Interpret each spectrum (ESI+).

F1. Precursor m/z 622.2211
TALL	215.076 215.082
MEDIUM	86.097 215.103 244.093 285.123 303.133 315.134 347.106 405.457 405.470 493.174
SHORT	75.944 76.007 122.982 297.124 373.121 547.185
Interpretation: Fragments with one fitting formula: 86.097 C5H12N+. Commonly read as 86.097 (leucine or isoleucine immonium), though other structures fit. No formula scored well. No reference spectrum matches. Retention time: 539 s.

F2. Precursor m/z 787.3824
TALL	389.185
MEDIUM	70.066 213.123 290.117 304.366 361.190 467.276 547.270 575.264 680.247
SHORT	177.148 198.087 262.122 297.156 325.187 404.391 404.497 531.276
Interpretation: Best ion formula, uncertain: C37H55N8O9S+. Retention time: 548 s.
Assigned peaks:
  70.066 C4H8N+
  177.148 C9H21O3+
  198.087 C8H12N3O3+
  213.123 C10H17N2O3+
  404.391 C27H50NO+

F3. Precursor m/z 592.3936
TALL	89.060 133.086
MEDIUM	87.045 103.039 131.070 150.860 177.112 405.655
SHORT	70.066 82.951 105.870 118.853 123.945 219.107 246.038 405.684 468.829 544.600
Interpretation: C26H58NO13+; most likely C26H54O13 as [M+NH4]+. No structure assigned. Class: Organooxygen compounds. Retention time: 533 s.
Candidates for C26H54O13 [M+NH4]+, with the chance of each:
  16% CCOCCOCCOCCOCCOCCOCCOCCOCCOCCOCCOCCOCCO
  9% OCCOCCOCCOCCOCCOCCCCOCCOCCOCCOCCOCCOCCO
  75% something else
Assigned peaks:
  87.045 C4H7O2+
  89.060 C4H9O2+
  103.039 C4H7O3+
  131.070 C6H11O3+
  133.086 C6H13O3+
  177.112 C8H17O4+

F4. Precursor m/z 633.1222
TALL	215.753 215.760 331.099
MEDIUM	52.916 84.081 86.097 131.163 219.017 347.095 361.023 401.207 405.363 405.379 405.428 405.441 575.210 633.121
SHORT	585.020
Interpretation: Fragments with one fitting formula: 86.097 C5H12N+, 84.081 C5H10N+. No formula scored well. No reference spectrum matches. Retention time: 544 s.

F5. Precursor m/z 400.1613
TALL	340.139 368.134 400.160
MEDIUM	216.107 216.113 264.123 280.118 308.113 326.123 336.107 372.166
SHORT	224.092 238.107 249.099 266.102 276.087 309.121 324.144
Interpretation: Mass differences fit CO to 372.166, CH4O to 368.134, C2H4O2 to 340.139. No formula scored well. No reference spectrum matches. Retention time: 521 s.

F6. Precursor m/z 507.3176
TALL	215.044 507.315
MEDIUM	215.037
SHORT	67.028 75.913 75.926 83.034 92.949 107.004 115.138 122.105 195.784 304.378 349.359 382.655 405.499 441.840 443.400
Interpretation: C24H44N4NaO6+; most likely C24H44N4O6 as [M+Na]+. No structure assigned. This ion alone may not settle the call. Retention time: 527 s.
Assigned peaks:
  67.028 C3H3N2+
  507.315 C24H44N4NaO6+ precursor

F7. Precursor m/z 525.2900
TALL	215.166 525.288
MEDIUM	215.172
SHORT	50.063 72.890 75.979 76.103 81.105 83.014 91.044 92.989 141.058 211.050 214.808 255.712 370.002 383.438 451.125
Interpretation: [M+Na]+ of C22H46O12, probably undecaethylene glycol, OCCOCCOCCOCCOCCOCCOCCOCCOCCOCCOCCO. Class: Organooxygen compounds. This ion alone may not settle the call. Retention time: 524 s.
Assigned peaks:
  215.166 C12H23O3+
  525.288 C22H46NaO12+ precursor

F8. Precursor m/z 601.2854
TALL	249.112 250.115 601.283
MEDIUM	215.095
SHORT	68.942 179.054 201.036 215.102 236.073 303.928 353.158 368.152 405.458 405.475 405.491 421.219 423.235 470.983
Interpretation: Best ion formula, uncertain: C27H46NaO13+. Retention time: 539 s.

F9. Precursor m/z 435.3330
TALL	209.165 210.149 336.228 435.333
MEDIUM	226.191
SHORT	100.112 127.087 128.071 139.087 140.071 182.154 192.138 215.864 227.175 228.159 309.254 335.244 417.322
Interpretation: C24H43N4O3+; most likely C24H42N4O3 as [M+H]+. No structure assigned. Retention time: 556 s.
Assigned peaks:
  100.112 C6H14N+
  128.071 C6H10NO2+
  139.087 C7H11N2O+
  182.154 C11H20NO+
  209.165 C12H21N2O+
  210.149 C12H20NO2+
  226.191 C12H24N3O+
  228.159 C12H22NO3+
  335.244 C18H31N4O2+
  336.228 C18H30N3O3+
  417.322 C24H41N4O2+
  435.333 C24H43N4O3+ precursor

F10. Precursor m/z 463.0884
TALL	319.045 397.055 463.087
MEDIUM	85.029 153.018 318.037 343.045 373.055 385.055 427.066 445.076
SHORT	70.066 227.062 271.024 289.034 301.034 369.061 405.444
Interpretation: Fragments with one fitting formula: 85.029 C4H5O2+, 70.066 C4H8N+. Tentative formulas, best first: C22H15N4O8+ 0.11. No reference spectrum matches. Retention time: 535 s.

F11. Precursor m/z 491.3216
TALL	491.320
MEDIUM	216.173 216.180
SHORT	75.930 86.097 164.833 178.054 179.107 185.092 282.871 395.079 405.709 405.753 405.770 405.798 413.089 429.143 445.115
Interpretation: Best ion formula, uncertain: C24H44N4NaO5+. This ion alone may not settle the call. Retention time: 521 s.

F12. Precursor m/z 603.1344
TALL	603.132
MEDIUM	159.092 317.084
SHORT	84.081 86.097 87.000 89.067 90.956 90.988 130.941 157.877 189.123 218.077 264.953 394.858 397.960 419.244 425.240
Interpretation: Fragments with one fitting formula: 159.092 C10H11N2+, 86.097 C5H12N+, 84.081 C5H10N+. Commonly read as 159.092 (tryptophan immonium), though other structures fit. No formula scored well. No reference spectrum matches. Retention time: 523 s.

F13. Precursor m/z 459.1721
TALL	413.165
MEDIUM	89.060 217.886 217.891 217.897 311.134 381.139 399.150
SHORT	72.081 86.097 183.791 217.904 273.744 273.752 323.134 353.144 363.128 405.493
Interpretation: Mass differences fit CH2O2 to 413.165, C2H4O2 to 399.150. Fragments with one fitting formula: 89.060 C4H9O2+, 86.097 C5H12N+, 72.081 C4H10N+. Tentative formulas, best first: C18H27N4O10+ 0.27. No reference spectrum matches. Retention time: 522 s.

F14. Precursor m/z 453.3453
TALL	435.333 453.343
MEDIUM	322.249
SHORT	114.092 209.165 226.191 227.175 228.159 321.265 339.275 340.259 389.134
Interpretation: [M+H]+ of C24H44N4O4; best candidate, uncertain: O=C1CCCCCNC(=O)CCCCCNC(=O)CCCCCNC(=O)CCCCCN1. Class: Lactams. Retention time: 526 s.
Candidates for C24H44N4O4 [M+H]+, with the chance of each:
  64% O=C1CCCCCNC(=O)CCCCCNC(=O)CCCCCNC(=O)CCCCCN1
  36% something else
Assigned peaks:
  209.165 C12H21N2O+
  322.249 C18H32N3O2+
  340.259 C18H34N3O3+
  435.333 C24H43N4O3+
  453.343 C24H45N4O4+ precursor

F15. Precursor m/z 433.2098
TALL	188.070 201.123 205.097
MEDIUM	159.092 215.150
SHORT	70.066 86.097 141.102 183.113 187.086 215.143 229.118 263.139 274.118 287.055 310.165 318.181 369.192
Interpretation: [M+H]+ of C21H28N4O6; a weak lead is CCC(C)C(N)C(=O)NC(CC(=O)O)C(=O)NC(Cc1c[nH]c2ccccc12)C(=O)O or something close to it. Retention time: 524 s.
Candidates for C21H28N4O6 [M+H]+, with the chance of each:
  59% CCC(C)C(N)C(=O)NC(CC(=O)O)C(=O)NC(Cc1c[nH]c2ccccc12)C(=O)O
  41% something else
Assigned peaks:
  86.097 C5H12N+
  159.092 C10H11N2+
  183.113 C9H15N2O2+
  188.070 C11H10NO2+
  201.123 C9H17N2O3+
  205.097 C11H13N2O2+
  215.143 C15H19O+
  215.150 C9H19N4O2+
  229.118 C10H17N2O4+
  263.139 C14H19N2O3+
  287.055 C15H11O6+
  310.165 C16H24NO5+

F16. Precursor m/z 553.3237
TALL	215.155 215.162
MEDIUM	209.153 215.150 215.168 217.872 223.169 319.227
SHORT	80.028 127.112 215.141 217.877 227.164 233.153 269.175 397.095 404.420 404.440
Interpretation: Best ion formula, uncertain: C25H46N4NaO8+. This ion alone may not settle the call. Retention time: 524 s.
Assigned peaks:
  127.112 C8H15O+
  209.153 C13H21O2+
  215.141 C13H20NaO+
  215.150 C9H19N4O2+
  215.155 C14H19N2+
  215.168 C15H21N+•
  223.169 C14H23O2+
  227.164 C13H23O3+
  233.153 C15H21O2+
  319.227 C20H31O3+

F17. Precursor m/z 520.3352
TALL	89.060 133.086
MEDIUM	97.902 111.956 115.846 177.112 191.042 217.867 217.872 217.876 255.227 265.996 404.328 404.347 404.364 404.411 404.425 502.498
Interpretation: [M+NH4]+ of C22H46O12, probably undecaethylene glycol, OCCOCCOCCOCCOCCOCCOCCOCCOCCOCCOCCO. Retention time: 531 s.

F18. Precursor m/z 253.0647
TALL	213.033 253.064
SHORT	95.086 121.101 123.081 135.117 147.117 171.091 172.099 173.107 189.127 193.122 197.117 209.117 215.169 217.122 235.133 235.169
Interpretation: Mass differences fit SO3 to 173.107. Tentative formulas, best first: C11H13N2O3S+ 0.90. If right, neutral C11H12N2O3S, [M+H]+. If C11H13N2O3S+: fragment formulas: 213.033 C8H9N2O3S+, 173.107 C11H13N2+. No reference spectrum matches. Retention time: 536 s.

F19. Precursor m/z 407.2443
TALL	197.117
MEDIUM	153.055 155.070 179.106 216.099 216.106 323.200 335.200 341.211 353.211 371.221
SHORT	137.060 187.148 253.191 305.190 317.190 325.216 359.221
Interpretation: Tentative formulas, best first: C23H35O6+ 0.89. If right, neutral C23H34O6, [M+H]+. If C23H35O6+: main product ions: 371.221 C23H31O4+, 359.221 C22H31O4+, 353.211 C23H29O3+, 341.211 C22H29O3+, 335.200 C23H27O2+, 325.216 C22H29O2+, 323.200 C22H27O2+, 317.190 C23H25O+, 305.190 C22H25O+, 197.117 C11H17O3+, 187.148 C14H19+, 179.106 C11H15O2+, 155.070 C8H11O3+, 153.055 C8H9O3+, 137.060 C8H9O2+. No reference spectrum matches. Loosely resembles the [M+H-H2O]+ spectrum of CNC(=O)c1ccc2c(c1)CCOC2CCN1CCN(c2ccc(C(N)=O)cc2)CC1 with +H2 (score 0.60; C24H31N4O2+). Retention time: 521 s.

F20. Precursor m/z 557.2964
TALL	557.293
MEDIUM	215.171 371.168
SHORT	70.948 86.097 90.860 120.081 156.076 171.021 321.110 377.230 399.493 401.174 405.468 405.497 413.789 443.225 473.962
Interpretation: Fragments with one fitting formula: 120.081 C8H10N+, 86.097 C5H12N+. Commonly read as 120.081 (phenylalanine immonium), though other structures fit. No formula scored well. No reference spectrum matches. Retention time: 532 s.

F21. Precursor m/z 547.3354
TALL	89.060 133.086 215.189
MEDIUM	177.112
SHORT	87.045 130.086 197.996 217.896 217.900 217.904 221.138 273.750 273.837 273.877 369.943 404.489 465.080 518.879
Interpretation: Best ion formula, uncertain: C24H51O13+. Retention time: 533 s.
Assigned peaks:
  87.045 C4H7O2+
  89.060 C4H9O2+
  133.086 C6H13O3+
  177.112 C8H17O4+
  221.138 C10H21O5+

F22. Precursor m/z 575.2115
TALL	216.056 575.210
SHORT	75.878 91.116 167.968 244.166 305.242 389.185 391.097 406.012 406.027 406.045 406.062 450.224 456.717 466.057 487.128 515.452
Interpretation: Best ion formula, uncertain: C27H36NaO12+. This ion alone may not settle the call. Retention time: 547 s.

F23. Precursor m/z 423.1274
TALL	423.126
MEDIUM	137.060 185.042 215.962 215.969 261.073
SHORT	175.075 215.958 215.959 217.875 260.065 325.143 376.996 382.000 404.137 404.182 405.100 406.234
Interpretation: Best ion formula, uncertain: C18H24NaO10+. Retention time: 536 s.

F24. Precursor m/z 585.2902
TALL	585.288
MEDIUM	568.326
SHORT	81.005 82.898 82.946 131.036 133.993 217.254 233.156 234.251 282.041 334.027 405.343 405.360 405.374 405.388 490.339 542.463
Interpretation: Best ion formula, uncertain: C24H50KO13+. This ion alone may not settle the call. Retention time: 535 s.

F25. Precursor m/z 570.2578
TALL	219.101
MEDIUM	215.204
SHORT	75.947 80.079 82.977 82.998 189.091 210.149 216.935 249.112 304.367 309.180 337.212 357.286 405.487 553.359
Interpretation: [M+NH4]+ of C27H36O12; a weak lead is 5'-Methoxyisolariciresinol 3alpha-O-beta-glucopyranoside, COc1cc2c(cc1O)C(c1cc(OC)c(O)c(OC)c1)C(COC1OC(CO)C(O)C(O)C1O)C(CO)C2 or something close to it. Retention time: 539 s.
Assigned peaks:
  219.101 C13H15O3+
  249.112 C14H17O4+

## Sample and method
Species: Euploea core
Mass spectrometer: Q Exactive
Study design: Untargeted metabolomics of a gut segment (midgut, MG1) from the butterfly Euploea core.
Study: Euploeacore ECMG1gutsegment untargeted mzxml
